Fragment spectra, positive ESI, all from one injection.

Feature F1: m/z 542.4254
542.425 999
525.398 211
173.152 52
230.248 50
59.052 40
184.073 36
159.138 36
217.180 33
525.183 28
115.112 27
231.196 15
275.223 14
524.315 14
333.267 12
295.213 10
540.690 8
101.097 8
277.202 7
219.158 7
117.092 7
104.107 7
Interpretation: Neutral losses: NH3 to 525.398. Eluted at 1.1 min.

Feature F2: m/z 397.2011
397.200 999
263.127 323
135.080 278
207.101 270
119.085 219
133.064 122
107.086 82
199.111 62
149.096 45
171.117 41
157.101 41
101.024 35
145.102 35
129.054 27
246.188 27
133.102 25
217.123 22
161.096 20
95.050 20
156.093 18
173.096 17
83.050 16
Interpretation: Fragment formulas: 263.127 C15H19O4+, 135.080 C9H11O+. Tentative composition C24H29O5+. Confidence 0.58. Eluted at 1.1 min.
Ranked candidates for C24H30O6 [M+H-H2O]+: Dimethyldibenzylidene sorbitol, Cc1ccc(C2OC3COC(c4ccc(C)c(C)c4)OC3C(C(O)CO)O2)cc1C (0.10); Cc1cc(C)cc(C2OC3COC(c4cc(C)cc(C)c4)OC3C(C(O)CO)O2)c1 (0.03); not listed (0.87)

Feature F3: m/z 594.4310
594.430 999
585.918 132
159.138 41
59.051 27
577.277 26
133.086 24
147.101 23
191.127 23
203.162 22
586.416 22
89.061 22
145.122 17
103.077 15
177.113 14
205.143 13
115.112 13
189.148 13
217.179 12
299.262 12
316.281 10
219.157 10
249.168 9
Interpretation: Unknown. Eluted at 1.1 min.

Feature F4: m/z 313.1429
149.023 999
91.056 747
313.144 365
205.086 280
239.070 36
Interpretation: Main product ions: 205.086 C12H13O3+, 149.023 C8H5O3+. Likely Benzyl butyl phthalate, CCCCOC(=O)c1ccccc1C(=O)OCc1ccccc1 or a close isomer (C19H20O4, [M+H]+). Class: Benzene and substituted derivatives. Confidence 0.81. Eluted at 1.0 min.
Ranked candidates for C19H20O4 [M+H]+: Benzyl butyl phthalate, CCCCOC(=O)c1ccccc1C(=O)OCc1ccccc1 (0.45); not listed (0.55)

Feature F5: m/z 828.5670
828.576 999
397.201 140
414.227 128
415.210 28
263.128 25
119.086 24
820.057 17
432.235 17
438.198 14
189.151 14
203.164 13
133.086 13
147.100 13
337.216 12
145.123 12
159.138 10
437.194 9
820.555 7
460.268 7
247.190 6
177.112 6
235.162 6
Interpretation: Fragments with one fitting formula: 159.138 C9H19O2+, 145.123 C8H17O2+, 133.086 C6H13O3+, 119.086 C9H11+. Eluted at 0.9 min.

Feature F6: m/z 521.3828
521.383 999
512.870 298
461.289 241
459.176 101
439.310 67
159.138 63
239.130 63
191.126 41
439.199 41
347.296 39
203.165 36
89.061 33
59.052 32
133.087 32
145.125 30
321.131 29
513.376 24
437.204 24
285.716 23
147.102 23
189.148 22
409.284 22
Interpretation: Fragments with one fitting formula: 159.138 C9H19O2+. Eluted at 0.8 min.

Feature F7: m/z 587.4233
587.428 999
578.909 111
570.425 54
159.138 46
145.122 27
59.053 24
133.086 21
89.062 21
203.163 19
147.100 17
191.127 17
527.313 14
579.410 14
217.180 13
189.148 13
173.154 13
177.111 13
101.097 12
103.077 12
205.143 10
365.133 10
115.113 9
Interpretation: Fragments with one fitting formula: 173.154 C10H21O2+, 159.138 C9H19O2+, 101.097 C6H13O+. Eluted at 0.9 min.

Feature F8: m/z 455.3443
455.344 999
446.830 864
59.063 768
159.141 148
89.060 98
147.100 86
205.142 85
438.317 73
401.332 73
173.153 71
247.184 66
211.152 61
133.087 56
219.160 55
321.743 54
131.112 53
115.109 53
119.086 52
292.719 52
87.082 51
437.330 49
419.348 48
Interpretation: Fragments with one fitting formula: 133.087 C6H13O3+, 119.086 C9H11+, 89.060 C4H9O2+. Eluted at 1.1 min.

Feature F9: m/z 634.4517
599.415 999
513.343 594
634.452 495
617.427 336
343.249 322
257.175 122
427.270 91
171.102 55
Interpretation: Neutral losses: NH3 to 617.427, H2O + NH3 to 599.415. Peaks explained: 617.427 C33H61O10+, 599.415 C33H59O9+. Likely formula C33H60O10 ([M+NH4]+, ion C33H64NO10+). Confidence 0.73. Eluted at 1.2 min.
Ranked candidates for C33H60O10 [M+NH4]+: CC(C)(CO)COC(=O)CCCCCCCC(=O)OCC(C)(C)COC(=O)CCCCCCCC(=O)OCC(C)(C)CO (in silico) (0.17); not listed (0.83)

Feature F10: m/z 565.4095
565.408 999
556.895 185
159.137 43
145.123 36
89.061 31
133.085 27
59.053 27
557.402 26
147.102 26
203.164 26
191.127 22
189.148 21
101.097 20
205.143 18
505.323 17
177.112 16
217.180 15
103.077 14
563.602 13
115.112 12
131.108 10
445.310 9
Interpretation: Fragments with one fitting formula: 131.108 C7H15O2+, 101.097 C6H13O+. Eluted at 0.9 min.

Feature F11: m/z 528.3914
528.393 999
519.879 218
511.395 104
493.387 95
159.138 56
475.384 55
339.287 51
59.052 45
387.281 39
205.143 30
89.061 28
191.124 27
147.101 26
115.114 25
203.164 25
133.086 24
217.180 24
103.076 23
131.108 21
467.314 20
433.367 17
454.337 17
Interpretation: Fragments with one fitting formula: 133.086 C6H13O3+, 89.061 C4H9O2+. Eluted at 1.2 min.

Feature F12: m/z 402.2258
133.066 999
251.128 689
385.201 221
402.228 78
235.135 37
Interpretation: Neutral losses: NH3 to 385.201. Fragment formulas: 251.128 C14H19O4+, 133.066 C9H9O+. Tentative composition C23H32NO5+. Confidence 0.67. Eluted at 0.9 min.

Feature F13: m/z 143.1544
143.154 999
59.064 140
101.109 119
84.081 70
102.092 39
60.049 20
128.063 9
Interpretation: Neutral losses: C3H6 to 101.109, C3H9N to 84.081. Tentative composition C8H19N2+. This ion alone may not settle the call. Eluted at 1.1 min.

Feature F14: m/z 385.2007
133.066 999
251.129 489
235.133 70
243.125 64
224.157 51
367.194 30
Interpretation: Main product ions: 251.129 C14H19O4+, 235.133 C14H19O3+, 133.066 C9H9O+. Likely formula C23H28O5 ([M+H]+, ion C23H29O5+). Confidence 0.85. Eluted at 0.9 min.

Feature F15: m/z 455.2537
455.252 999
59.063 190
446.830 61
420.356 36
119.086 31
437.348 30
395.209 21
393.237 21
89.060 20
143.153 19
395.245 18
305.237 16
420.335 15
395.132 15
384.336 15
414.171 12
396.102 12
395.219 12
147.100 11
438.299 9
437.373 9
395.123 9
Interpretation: Tentative composition C26H35N2O5+. This ion alone may not settle the call. Eluted at 1.0 min.

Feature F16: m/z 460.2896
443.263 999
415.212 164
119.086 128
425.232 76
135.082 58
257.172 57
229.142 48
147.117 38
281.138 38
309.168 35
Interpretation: Neutral losses: NH3 to 443.263. Fragments with one fitting formula: 119.086 C9H11+. Eluted at 0.9 min.

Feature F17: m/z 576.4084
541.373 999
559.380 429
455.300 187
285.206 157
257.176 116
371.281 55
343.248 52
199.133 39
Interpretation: Neutral losses: NH3 to 559.380, H2O + NH3 to 541.373. Eluted at 0.8 min.

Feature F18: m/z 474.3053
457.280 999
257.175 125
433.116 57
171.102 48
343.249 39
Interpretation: Neutral losses: NH3 to 457.280. Ranked ion formulas (unconfirmed): C24H44NO8+ (score 0.87, explains 72%). The first would be C24H40O8 as [M+NH4]+. Under C24H44NO8+: peaks explained: 457.280 C24H41O8+, 257.175 C14H25O4+, 171.102 C9H15O3+. Eluted at 1.2 min.

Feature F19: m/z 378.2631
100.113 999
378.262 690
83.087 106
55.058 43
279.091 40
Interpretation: Tentative composition C22H36NO4+. This scan alone may not settle the call. Eluted at 1.1 min.

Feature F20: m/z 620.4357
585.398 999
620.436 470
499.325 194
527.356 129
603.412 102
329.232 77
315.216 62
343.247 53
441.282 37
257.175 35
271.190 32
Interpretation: Neutral losses: NH3 to 603.412, H2O + NH3 to 585.398. Eluted at 1.2 min.

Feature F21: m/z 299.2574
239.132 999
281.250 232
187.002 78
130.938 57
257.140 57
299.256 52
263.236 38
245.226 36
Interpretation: Ion formula C18H35O3+; adduct and structure open. This scan alone may not settle the call. Some main peaks are unassigned, so the spectrum may be mixed. Eluted at 0.9 min.

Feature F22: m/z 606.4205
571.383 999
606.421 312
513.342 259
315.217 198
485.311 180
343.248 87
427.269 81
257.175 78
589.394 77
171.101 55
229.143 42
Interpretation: Neutral losses: H2O + NH3 to 571.383. Fragments: 589.394 C31H57O10+, 571.383 C31H55O9+, 513.342 C28H49O8+, 343.248 C19H35O5+, 315.217 C17H31O5+, 257.175 C14H25O4+. Likely formula C31H56O10 ([M+NH4]+, ion C31H60NO10+). Confidence 0.74. Eluted at 0.8 min.

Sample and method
Organism: Homo sapiens
Material: postmortem serum
Clinical group: Sudden Infant Death Syndrome
Method: positive mode
Study: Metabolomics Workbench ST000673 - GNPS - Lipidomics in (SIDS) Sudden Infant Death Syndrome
